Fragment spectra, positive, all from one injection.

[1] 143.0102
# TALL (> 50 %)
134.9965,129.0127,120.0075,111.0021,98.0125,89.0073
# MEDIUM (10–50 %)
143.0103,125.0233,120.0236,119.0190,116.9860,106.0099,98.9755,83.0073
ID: Not annotated. Observed at 3.8 min.

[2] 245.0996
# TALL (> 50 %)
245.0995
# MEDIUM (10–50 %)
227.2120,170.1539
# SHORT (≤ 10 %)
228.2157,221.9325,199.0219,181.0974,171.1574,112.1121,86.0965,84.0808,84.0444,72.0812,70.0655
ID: Small ions: 86.0965 C5H12N+, 84.0808 C5H10N+, 84.0444 C4H6NO+, 72.0812 C4H10N+, 70.0655 C4H8N+. Possible markers: 86.0965 (leucine or isoleucine immonium), 84.0808 (lysine or pipecolate immonium), 84.0444 (glutamate or glutamine fragment). Observed at 3.7 min.

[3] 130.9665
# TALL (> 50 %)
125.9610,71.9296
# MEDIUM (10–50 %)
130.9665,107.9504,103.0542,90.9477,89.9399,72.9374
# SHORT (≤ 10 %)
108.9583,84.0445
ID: Reads as inorganic or metal-containing ion. Confidence 0.80. Observed at 3.8 min.

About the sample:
Sample origin: Solanum lycopersicum
MS platform: Q Exactive
Preparation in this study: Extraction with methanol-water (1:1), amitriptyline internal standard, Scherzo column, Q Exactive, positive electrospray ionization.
Sample: time: 1 days post planting; extract: methanol-water (1:1); material: Seedling; method: Scherzo column, positive ESI, Q Exactive
Project: Tomato Endophyte Positive Mode
Accession: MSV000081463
